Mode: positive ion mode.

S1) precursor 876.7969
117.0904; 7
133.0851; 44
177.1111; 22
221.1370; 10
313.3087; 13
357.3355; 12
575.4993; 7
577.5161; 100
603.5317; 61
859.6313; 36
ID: Likely formula C55H102O6 ([M+NH4]+, ion C55H106NO6+). Class: Glycerolipids. A better scan would help confirm this. The spectrum may be mixed. It comes off at 111 s. Energy setting: 35.
Fragment ions: 603.5317 C39H71O4+; 577.5161 C37H69O4+; 575.4993 C37H67O4+; 357.3355 C22H45O3+; 313.3087 C20H41O2+; 117.0904 C6H13O2+

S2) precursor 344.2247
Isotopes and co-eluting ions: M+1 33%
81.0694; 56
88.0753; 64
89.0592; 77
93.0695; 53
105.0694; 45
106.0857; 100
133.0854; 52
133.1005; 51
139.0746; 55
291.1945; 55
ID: Best ion formula, uncertain: C18H34NO3S+. The call may need more than this one scan. It comes off at 112 s. Energy setting: 35.
Fragment ions: 139.0746 C8H11O2+; 133.1005 C10H13+; 106.0857 C4H12NO2+; 105.0694 C8H9+; 93.0695 C7H9+; 88.0753 C4H10NO+; 81.0694 C6H9+

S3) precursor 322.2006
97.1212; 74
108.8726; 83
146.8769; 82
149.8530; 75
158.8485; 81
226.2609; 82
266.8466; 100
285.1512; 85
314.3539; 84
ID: Best ion formula, uncertain: C18H28NO4+. Much of the strong signal is not assigned to this ion. It comes off at 114 s. Energy setting: 35.

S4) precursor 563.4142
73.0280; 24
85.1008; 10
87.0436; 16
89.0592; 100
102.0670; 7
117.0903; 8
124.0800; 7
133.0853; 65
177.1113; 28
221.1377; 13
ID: Formula candidates: C30H59O9+ (score 0.71, explains 84%). Top candidate: [M+H]+ of C30H58O9. If C30H59O9+: peaks explained: 221.1377 C10H21O5+, 177.1113 C8H17O4+, 133.0853 C6H13O3+, 117.0903 C6H13O2+, 89.0592 C4H9O2+, 87.0436 C4H7O2+, 85.1008 C6H13+, 73.0280 C3H5O2+. It comes off at 116 s. Energy setting: 35.

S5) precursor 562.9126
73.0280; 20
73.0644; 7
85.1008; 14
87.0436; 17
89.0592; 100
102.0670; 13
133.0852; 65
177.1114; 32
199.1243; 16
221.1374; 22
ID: Unknown. The spectrum may be mixed. It comes off at 116 s. Energy setting: 35.

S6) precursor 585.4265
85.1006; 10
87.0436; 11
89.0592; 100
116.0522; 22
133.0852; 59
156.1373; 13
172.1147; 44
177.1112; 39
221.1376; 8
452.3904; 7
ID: Unknown. The spectrum may be mixed. It comes off at 116 s. Energy setting: 35.

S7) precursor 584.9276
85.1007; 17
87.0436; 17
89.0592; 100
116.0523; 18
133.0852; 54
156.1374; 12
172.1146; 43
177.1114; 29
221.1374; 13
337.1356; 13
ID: Not annotated. The spectrum may be mixed. It comes off at 117 s. Energy setting: 35.

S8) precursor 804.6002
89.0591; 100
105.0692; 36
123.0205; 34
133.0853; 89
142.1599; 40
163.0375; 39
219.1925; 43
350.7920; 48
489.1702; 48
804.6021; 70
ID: Unassigned. It comes off at 117 s. Energy setting: 35.

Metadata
Source: Homo sapiens
Instrument: Obitrap ID-X Tribrid
This injection: material: tibial bone; decomposition stage: Fresh; clinical group: deceased body donor; method: HILIC, positive ESI, metabolomics; time: 2-10 days (fresh, pre-placement)
Data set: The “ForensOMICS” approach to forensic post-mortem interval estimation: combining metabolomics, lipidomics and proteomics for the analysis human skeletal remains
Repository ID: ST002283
